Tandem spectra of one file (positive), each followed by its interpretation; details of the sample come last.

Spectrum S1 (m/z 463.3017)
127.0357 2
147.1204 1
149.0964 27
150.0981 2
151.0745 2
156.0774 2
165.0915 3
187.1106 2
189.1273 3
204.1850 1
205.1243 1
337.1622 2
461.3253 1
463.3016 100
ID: By mass alone: 165.0915 C10H13O2+, 149.0964 C10H13O+. RT = 9.5 min

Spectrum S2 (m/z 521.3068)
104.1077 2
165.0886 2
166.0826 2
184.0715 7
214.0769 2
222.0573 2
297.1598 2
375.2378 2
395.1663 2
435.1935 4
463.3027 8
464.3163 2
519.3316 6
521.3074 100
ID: By mass alone: 104.1077 C5H14NO+. Commonly read as 104.1077 (choline), though other structures fit. RT = 9.5 min

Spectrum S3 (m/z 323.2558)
95.0869 30
107.0867 54
109.1011 41 C8H13+
121.1019 64 C9H13+
125.0967 27 C8H13O+
135.1177 100
139.1119 27 C9H15O+
149.1323 84 C11H17+
153.1271 31 C10H17O+
163.1473 43 C12H19+
167.1426 33 C11H19O+
191.1796 56
247.2400 64
265.2514 38
ID: Ion formula probably C18H36NaO3+. Confidence 0.75. RT = 9.6 min.
Ranked candidates for C18H36O3 [M+Na]+: 18-hydroxyoctadecanoic acid, O=C(O)CCCCCCCCCCCCCCCCCO 24%; 10(S)-Hydroxyoctadecanoic acid, CCCCCCCCC(O)CCCCCCCCC(=O)O 11%; 9-hydroxy-octadecanoate, CCCCCCCCCC(O)CCCCCCCC(=O)O 4%; 11-Hydroxystearic acid, CCCCCCCC(O)CCCCCCCCCC(=O)O 4%; other 57%

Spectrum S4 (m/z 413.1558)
116.0702 13
123.1175 17 C9H15+
137.0593 77 C8H9O2+
149.0944 35 C8H14NaO+
151.0744 100 C9H11O2+
152.0773 19
165.0941 16
177.0914 22 C11H13O2+
191.0671 18 C9H12NaO3+
191.1054 48 C12H15O2+
192.1165 14
205.1235 23
290.1262 14 C18H19NaO2+•
291.1242 13
ID: Ion formula probably C21H26NaO7+. Confidence 0.87. RT = 9.7 min

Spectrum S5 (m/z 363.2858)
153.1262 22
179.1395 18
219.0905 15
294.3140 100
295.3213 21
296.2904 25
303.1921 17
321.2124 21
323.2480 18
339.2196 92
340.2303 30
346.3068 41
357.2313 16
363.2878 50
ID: Not annotated. RT = 9.7 min

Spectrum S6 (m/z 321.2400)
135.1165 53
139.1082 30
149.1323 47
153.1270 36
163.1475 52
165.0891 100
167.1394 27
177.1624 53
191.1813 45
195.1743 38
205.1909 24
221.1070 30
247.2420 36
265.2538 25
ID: Ion formula probably C20H33O3+. This scan alone may not settle the call. RT = 9.7 min

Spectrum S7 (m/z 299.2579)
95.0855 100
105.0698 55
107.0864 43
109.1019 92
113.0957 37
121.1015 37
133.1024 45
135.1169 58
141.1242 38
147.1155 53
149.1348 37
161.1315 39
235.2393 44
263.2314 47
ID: Ion formula C18H35O3+; adduct and structure open. RT = 9.8 min

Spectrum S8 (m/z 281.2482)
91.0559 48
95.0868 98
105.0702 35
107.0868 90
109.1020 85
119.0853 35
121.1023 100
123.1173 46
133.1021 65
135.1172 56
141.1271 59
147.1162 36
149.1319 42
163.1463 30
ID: Ion formula probably C18H33O2+. This scan alone may not settle the call. RT = 9.9 min

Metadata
Organism: Homo sapiens
MS platform: maXis
Preparation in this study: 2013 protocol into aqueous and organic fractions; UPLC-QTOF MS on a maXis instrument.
Method: aqueous extract, maXis
Material: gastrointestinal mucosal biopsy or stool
Data set: Human dataset
MassIVE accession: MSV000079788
